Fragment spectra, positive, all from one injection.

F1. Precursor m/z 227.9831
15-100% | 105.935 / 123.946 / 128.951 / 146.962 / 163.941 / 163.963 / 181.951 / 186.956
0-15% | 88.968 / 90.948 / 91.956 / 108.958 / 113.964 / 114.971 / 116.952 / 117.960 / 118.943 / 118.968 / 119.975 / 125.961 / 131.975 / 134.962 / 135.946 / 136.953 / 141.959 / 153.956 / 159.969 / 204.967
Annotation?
Reads as inorganic or metal-containing ion. It comes off at 33 s.

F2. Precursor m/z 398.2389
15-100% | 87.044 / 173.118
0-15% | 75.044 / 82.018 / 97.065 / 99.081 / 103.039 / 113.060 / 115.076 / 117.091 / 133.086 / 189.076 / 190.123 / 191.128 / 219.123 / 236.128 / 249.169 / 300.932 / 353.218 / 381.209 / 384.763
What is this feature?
Likely formula C17H32O9 ([M+NH4]+, ion C17H36NO9+). It comes off at 399 s.

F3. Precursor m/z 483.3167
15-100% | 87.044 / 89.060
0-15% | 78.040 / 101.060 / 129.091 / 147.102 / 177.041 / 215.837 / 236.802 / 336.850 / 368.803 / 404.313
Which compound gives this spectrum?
Likely formula C23H46O10 ([M+H]+, ion C23H47O10+). It comes off at 561 s.

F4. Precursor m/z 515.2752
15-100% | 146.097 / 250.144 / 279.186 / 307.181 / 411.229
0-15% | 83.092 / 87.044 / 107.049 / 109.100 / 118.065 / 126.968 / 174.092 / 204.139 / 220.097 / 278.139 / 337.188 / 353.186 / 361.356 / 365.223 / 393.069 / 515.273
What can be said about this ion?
Tentative formulas, best first: C28H39N2O7+ (score 0.47, explains 89%). It comes off at 567 s.

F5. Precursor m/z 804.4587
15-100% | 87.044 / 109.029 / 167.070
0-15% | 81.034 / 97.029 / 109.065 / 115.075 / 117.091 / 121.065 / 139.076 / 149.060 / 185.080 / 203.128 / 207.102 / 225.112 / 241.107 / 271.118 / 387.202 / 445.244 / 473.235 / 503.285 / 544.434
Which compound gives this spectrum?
No annotation. It comes off at 568 s.

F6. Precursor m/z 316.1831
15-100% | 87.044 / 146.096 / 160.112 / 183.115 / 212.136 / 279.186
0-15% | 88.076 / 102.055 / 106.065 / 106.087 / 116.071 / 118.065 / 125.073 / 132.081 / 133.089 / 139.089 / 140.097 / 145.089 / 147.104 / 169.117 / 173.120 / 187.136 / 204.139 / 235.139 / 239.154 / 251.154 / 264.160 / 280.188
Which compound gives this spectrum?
Unassigned. It comes off at 590 s.

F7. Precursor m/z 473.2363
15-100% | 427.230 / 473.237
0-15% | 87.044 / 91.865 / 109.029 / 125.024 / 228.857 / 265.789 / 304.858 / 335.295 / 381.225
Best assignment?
Tentative formulas, best first: C21H38NaO10+ (score 0.63, explains 66%). Top candidate: [M+Na]+ of C21H38O10. Neutral losses: CH2O2 to 427.230. It comes off at 608 s.

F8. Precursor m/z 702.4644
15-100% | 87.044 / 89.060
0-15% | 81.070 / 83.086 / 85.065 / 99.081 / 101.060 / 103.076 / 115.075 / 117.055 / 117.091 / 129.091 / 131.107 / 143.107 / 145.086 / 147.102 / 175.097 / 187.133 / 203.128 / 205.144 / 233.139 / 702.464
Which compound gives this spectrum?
Likely formula C33H64O14 ([M+NH4]+, ion C33H68NO14+). It comes off at 612 s.

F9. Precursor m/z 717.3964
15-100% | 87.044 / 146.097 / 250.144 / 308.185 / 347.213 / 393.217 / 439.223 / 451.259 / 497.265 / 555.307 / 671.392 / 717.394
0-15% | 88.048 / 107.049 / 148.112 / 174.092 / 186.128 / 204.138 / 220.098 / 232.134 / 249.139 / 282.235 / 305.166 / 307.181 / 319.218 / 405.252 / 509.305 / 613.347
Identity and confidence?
Tentative formulas, best first: C38H57N2O11+ (score 0.67, explains 100%). Top candidate: [M+H]+ of C38H56N2O11. Neutral losses: CH2O2 to 671.392. It comes off at 626 s.

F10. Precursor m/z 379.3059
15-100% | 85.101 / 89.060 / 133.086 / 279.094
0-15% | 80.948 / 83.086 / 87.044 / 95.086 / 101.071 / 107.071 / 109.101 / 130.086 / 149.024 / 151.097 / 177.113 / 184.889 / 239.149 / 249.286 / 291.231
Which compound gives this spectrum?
Tentatively 2-[2-[2-[2-(2-decoxyethoxy)ethoxy]ethoxy]ethoxy]ethanol, CCCCCCCCCCOCCOCCOCCOCCOCCO or a related isomer (C20H42O6, [M+H]+). Class: Organooxygen compounds. It comes off at 645 s.
Ranked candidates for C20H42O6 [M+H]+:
  2-[2-[2-[2-(2-decoxyethoxy)ethoxy]ethoxy]ethoxy]ethanol, CCCCCCCCCCOCCOCCOCCOCCOCCO 61%
  CCCCCCC(C)CCOCCOCCOCCOCCOCCO 6%
  other 33%

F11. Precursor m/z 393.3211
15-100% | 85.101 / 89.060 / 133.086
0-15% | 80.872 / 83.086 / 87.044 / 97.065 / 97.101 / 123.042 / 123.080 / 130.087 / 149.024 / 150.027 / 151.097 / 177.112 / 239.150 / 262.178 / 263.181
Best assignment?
Tentatively 2-[2-[2-[2-(2-undecoxyethoxy)ethoxy]ethoxy]ethoxy]ethanol, CCCCCCCCCCCOCCOCCOCCOCCOCCO or a related isomer (C21H44O6, [M+H]+). Class: Organooxygen compounds. It comes off at 657 s.
Ranked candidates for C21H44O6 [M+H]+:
  2-[2-[2-[2-(2-undecoxyethoxy)ethoxy]ethoxy]ethoxy]ethanol, CCCCCCCCCCCOCCOCCOCCOCCOCCO 50%
  CCCCCCCCC(C)COCCOCCOCCOCCOCCO 4%
  CCCCCCCC(C)CCOCCOCCOCCOCCOCCO 3%
  CCCCCCC(C)CCCOCCOCCOCCOCCOCCO 3%
  other 40%

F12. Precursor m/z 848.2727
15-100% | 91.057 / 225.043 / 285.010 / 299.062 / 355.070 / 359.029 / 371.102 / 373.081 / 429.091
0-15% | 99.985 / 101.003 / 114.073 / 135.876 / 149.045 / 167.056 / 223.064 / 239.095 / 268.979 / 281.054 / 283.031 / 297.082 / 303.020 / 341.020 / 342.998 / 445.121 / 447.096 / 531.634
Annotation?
Reads as siloxane background ion. It comes off at 668 s.

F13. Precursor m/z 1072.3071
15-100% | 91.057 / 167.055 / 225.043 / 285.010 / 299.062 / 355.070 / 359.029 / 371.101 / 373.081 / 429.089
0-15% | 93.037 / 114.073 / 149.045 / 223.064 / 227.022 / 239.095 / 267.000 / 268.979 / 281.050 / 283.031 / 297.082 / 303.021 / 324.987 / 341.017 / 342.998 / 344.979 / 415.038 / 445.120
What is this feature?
Reads as siloxane background ion. It comes off at 750 s.

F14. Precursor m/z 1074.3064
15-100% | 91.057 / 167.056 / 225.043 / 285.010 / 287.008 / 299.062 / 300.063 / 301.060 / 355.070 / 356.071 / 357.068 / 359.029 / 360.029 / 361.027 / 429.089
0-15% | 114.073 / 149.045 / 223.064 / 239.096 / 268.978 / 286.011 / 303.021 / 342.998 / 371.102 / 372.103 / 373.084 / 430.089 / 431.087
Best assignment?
Reads as siloxane background ion. It comes off at 751 s.

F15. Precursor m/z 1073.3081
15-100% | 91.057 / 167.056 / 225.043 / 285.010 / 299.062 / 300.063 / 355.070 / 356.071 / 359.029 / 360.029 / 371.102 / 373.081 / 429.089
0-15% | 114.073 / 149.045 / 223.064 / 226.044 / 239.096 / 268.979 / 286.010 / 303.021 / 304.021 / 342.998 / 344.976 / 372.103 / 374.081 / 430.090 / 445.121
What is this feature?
Reads as siloxane background ion. It comes off at 757 s.

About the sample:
Mass spectrometer: Q Exactive
Method: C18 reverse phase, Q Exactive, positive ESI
Run type: blank
Study: Lab ETNP 2017 and 2018
Accession: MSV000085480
